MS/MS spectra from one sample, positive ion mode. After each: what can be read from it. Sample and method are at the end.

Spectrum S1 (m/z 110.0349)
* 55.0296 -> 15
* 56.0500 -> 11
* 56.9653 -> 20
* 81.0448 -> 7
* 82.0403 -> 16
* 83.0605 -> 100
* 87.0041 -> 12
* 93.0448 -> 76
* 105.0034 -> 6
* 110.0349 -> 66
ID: Ion formula probably C4H4N3O+. The call may need more than this one scan. Retention time: 0.4 min.

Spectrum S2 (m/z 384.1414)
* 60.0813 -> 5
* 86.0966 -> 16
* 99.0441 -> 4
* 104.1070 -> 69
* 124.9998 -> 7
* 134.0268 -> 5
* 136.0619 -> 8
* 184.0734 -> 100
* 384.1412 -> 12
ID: A weak lead: LPC 6:2;O2, C14H26NO9P, [M+H]+. Retention time: 0.4 min.
Peaks: 60.0813 = C3H10N+ | 86.0966 = C5H12N+ | 99.0441 = C5H7O2+ | 104.1070 = C5H14NO+ | 124.9998 = C2H6O4P+ | 184.0734 = C5H15NO4P+ | 384.1412 = precursor

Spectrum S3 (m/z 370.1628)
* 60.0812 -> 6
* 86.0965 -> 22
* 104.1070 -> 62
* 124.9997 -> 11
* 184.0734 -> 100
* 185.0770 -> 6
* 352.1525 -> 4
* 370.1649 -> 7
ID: A weak lead: LPC 6:1;O, C14H28NO8P, [M+H]+. Retention time: 0.4 min.
Peaks: 60.0812 = C3H10N+ | 86.0965 = C5H12N+ | 104.1070 = C5H14NO+ | 124.9997 = C2H6O4P+ | 184.0734 = C5H15NO4P+ | 352.1525 = C14H27NO7P+ (H2O lost) | 370.1649 = precursor

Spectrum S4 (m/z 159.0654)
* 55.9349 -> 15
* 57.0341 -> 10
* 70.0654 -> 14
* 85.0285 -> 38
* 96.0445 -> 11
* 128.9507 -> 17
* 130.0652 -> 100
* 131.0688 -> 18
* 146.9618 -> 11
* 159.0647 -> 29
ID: Fragments with one fitting formula: 96.0445 C5H6NO+, 85.0285 C4H5O2+, 57.0341 C3H5O+. No confident formula. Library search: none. Retention time: 0.4 min.

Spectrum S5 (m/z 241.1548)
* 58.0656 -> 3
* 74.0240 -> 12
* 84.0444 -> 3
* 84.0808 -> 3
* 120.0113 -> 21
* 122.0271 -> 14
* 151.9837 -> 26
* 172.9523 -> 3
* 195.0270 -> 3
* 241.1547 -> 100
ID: The ion is C12H21N2O3+. This scan alone may not settle the call. Retention time: 0.4 min.

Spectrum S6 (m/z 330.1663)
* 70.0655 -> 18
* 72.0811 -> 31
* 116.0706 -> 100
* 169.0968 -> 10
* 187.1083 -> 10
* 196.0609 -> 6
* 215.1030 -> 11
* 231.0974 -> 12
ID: [M+H]+ of C14H23N3O6; probably Val-Asp-Pro, CC(C)C(N)C(=O)NC(CC(=O)O)C(=O)N1CCCC1C(=O)O or a near isomer. Retention time: 0.4 min.
Candidates for C14H23N3O6 [M+H]+, with the chance of each: Val-Asp-Pro, CC(C)C(N)C(=O)NC(CC(=O)O)C(=O)N1CCCC1C(=O)O 78% | other 22%
Peaks: 70.0655 = C4H8N+ | 72.0811 = C4H10N+ | 116.0706 = C5H10NO2+ | 169.0968 = C8H13N2O2+ | 187.1083 = C8H15N2O3+ | 196.0609 = C9H10NO4+ | 215.1030 = C9H15N2O4+ | 231.0974 = C9H15N2O5+ (C5H9NO lost)

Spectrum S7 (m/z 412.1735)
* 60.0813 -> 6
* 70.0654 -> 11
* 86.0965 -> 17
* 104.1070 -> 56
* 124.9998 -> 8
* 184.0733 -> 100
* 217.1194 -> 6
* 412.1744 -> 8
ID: A weak lead: LPC 8:2;O2, C16H30NO9P, [M+H]+. Retention time: 0.5 min.
Peaks: 60.0813 = C3H10N+ | 70.0654 = C4H8N+ | 86.0965 = C5H12N+ | 104.1070 = C5H14NO+ | 124.9998 = C2H6O4P+ | 184.0733 = C5H15NO4P+ | 412.1744 = precursor

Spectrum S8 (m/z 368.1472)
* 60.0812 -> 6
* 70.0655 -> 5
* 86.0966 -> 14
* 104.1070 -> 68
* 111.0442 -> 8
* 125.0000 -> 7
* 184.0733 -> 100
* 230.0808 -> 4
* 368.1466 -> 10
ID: Ion formula probably C14H27NO8P+. Another ion of the same compound would help confirm this. Retention time: 0.5 min.
Peaks: 60.0812 = C3H10N+ | 70.0655 = C4H8N+ | 86.0966 = C5H12N+ | 104.1070 = C5H14NO+ | 111.0442 = C6H7O2+ | 125.0000 = C2H6O4P+ | 184.0733 = C5H15NO4P+ | 230.0808 = C13H12NO3+ | 368.1466 = precursor

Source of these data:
Sample origin: Mus musculus
Acquired on: Q Exactive
Extract: methanol-water (1:1)
Sex: female
Material: kidney
Method: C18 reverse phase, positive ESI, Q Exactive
Project: ABX 3D Mouse Plates 17-21
